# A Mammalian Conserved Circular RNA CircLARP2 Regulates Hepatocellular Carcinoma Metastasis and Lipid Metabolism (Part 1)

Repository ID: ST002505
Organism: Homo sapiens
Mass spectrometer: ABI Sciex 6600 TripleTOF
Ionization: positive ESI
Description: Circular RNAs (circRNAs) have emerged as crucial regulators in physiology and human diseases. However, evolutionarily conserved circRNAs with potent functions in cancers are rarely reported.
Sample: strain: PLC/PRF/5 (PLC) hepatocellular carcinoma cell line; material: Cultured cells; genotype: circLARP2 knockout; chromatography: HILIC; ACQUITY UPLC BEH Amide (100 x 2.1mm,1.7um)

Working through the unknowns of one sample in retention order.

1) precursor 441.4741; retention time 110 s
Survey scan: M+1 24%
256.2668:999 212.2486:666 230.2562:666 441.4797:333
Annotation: The ion is C28H61N2O+. This scan alone may not settle the call. Much of the strong signal is not assigned to this ion.

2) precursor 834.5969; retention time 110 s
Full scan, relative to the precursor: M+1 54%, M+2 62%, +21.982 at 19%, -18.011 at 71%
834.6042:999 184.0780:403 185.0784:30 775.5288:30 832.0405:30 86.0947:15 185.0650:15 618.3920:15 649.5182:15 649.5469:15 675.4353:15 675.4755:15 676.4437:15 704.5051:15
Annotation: The ion is C48H85NO8P+.

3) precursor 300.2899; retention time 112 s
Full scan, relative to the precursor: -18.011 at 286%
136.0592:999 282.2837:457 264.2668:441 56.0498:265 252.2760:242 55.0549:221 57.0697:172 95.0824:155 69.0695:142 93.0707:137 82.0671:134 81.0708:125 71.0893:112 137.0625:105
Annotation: The ion is C18H38NO2+.

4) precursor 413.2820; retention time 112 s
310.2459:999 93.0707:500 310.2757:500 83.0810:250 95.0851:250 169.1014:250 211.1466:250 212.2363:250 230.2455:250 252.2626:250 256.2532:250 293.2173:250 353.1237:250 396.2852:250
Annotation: Low-mass fragments fit 169.1014 C13H13+, 93.0707 C7H9+. Ranked ion formulas (unconfirmed): C22H41N2O3S+ (score 0.14, explains 68%). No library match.

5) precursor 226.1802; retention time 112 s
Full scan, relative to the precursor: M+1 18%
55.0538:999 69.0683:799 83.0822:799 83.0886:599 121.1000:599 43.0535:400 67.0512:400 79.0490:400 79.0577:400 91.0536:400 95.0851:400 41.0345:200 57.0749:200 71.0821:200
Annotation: Best ion formula, uncertain: C13H24NO2+. Much of the strong signal is not assigned to this ion.

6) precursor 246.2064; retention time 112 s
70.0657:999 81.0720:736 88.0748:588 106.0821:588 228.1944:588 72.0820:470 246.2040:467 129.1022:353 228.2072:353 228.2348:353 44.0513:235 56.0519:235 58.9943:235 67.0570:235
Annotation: Best ion formula, uncertain: C13H28NO3+. Much of the strong signal is not assigned to this ion. The spectrum may be mixed.

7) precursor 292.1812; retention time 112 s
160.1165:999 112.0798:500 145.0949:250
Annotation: The ion is C19H22N3+. This scan alone may not settle the call. Much of the strong signal is not assigned to this ion. The spectrum may be mixed.

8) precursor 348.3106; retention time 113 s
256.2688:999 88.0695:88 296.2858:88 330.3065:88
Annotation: The ion is C19H42NO4+. This scan alone may not settle the call. Much of the strong signal is not assigned to this ion.

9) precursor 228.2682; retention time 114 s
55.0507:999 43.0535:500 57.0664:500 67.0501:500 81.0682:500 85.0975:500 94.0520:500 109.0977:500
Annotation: Best ion formula, uncertain: C15H34N+. Much of the strong signal is not assigned to this ion. The spectrum may be mixed.

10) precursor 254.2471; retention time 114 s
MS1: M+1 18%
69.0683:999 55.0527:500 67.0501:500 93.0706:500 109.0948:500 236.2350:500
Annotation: Best ion formula, uncertain: C16H32NO+.

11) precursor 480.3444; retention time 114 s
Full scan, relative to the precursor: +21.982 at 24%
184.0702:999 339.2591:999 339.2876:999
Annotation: Best ion formula, uncertain: C24H51NO6P+. This scan alone may not settle the call.

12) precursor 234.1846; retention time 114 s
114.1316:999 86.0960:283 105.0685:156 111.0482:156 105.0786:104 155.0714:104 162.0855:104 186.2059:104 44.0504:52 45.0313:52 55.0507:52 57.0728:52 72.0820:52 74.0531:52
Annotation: Best ion formula, uncertain: C15H24NO+. Much of the strong signal is not assigned to this ion.

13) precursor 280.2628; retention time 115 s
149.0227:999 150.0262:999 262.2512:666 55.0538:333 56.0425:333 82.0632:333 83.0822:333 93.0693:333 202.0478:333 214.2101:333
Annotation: Best ion formula, uncertain: C18H34NO+. This spectrum alone may not be enough to confirm it. Much of the strong signal is not assigned to this ion.

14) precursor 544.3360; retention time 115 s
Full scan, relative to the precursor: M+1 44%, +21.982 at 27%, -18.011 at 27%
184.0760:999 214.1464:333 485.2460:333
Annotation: Best ion formula, uncertain: C28H51NO7P+. This scan alone may not settle the call.
Assigned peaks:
- 184.0760 = C12H10NO+

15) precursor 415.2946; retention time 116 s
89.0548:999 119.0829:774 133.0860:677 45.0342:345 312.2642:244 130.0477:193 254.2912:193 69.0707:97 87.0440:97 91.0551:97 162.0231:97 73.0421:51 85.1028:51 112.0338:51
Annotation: Low-mass fragments fit 91.0551 C7H7+, 87.0440 C4H7O2+, 69.0707 C5H9+, 45.0342 C2H5O+. No formula scored well. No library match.

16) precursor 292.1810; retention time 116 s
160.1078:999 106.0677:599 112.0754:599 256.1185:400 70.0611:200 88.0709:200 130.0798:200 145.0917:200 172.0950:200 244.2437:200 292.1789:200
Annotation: The ion is C19H22N3+. This scan alone may not settle the call. Much of the strong signal is not assigned to this ion.

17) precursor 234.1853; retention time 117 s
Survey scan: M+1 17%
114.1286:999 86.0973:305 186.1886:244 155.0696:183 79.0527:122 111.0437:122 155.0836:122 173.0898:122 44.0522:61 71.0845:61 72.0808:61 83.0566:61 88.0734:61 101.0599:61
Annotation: Ranked ion formulas (unconfirmed): C15H24NO+ (score 0.54, explains 38%). If right, neutral C15H23NO, [M+H]+. Assuming C15H24NO+: peaks explained: 114.1286 C7H16N+, 86.0973 C5H12N+, 79.0527 C6H7+, 72.0808 C4H10N+, 71.0845 C5H11+. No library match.

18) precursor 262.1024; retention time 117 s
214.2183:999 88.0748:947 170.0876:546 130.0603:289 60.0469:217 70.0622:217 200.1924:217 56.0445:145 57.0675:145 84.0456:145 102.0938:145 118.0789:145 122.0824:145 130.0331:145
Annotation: Low-mass fragments fit 88.0748 C4H10NO+, 84.0456 C4H6NO+. No formula scored well. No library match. The spectrum may be mixed.

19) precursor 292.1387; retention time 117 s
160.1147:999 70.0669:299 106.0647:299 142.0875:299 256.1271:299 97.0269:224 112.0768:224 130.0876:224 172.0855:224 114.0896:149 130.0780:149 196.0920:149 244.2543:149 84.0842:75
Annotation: Low-mass fragments fit 142.0875 C7H12NO2+, 130.0876 C6H12NO2+, 112.0768 C6H10NO+. No formula scored well. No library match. The spectrum may be mixed.

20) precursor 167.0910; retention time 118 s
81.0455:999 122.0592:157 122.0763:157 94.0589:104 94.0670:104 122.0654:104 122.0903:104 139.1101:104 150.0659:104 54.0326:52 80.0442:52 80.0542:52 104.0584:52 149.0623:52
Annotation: Best ion formula, uncertain: C7H11N4O+. This scan alone may not settle the call.
Ranked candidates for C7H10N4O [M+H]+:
- 4-amino-5-formamidomethyl-2-methylpyrimidine, Cc1ncc(CNC=O)c(N)n1 0.40
- not listed 0.60
Assigned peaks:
- 54.0326 = C3H4N+
- 81.0455 = C4H5N2+ (loss of C3H6N2O)
- 150.0659 = C7H8N3O+ (loss of NH3)

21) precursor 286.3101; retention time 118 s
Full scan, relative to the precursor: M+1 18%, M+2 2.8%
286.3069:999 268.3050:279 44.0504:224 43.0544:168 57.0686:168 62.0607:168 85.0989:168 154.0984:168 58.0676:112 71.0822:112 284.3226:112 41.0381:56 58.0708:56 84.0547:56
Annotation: Low-mass fragments fit 62.0607 C2H8NO+, 57.0686 C4H9+, 44.0504 C2H6N+, 43.0544 C3H7+, 41.0381 C3H5+. No formula scored well. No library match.

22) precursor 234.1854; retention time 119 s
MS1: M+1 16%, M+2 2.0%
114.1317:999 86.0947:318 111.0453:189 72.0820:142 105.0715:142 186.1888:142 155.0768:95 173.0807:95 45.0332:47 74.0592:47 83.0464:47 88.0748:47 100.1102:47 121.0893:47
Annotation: Low-mass fragments fit 72.0820 C4H10N+. No formula scored well. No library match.

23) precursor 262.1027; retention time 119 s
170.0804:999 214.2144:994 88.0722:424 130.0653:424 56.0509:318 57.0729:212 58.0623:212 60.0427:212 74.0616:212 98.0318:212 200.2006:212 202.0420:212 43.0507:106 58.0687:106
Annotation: Best ion formula, uncertain: C9H16N3O6+. This spectrum alone may not be enough to confirm it. Much of the strong signal is not assigned to this ion. The spectrum may be mixed.

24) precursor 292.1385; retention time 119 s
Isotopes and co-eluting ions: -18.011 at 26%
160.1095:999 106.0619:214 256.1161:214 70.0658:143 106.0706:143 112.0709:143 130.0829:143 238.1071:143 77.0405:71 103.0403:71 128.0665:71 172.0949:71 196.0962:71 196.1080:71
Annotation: Mass differences fit 2 H2O to 256.1161, 3 H2O to 238.1071. Low-mass fragments fit 70.0658 C4H8N+. Ranked ion formulas (unconfirmed): C12H22NO7+ (score 0.34, explains 58%). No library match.

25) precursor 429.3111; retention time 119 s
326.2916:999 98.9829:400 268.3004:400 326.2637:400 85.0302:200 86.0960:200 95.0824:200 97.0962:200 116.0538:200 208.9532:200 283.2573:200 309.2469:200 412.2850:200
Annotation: Mass differences fit NH3 to 412.2850. Low-mass fragments fit 86.0960 C5H12N+. Commonly read as 86.0960 (leucine or isoleucine immonium), though other structures fit. No formula scored well. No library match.

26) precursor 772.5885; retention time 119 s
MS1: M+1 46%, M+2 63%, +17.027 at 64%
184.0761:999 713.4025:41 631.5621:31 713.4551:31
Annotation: Best ion formula, uncertain: C43H83NO8P+.
Assigned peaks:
- 184.0761 = C12H10NO+

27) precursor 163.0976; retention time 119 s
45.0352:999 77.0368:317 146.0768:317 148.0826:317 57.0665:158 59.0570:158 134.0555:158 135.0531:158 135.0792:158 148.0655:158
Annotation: Best ion formula, uncertain: C8H11N4+. This scan alone may not settle the call. Much of the strong signal is not assigned to this ion. The spectrum may be mixed.

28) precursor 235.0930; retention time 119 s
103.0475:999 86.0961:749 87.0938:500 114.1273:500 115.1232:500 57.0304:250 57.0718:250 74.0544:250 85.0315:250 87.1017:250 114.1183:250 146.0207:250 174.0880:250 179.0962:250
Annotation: Low-mass fragments fit 86.0961 C5H12N+. Commonly read as 86.0961 (leucine or isoleucine immonium), though other structures fit. No formula scored well. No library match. The spectrum may be mixed.

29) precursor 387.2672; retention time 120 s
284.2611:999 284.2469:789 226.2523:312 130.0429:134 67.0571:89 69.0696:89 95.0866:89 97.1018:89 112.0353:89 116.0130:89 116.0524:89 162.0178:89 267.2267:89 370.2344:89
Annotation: Low-mass fragments fit 97.1018 C7H13+, 95.0866 C7H11+, 69.0696 C5H9+. No formula scored well. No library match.
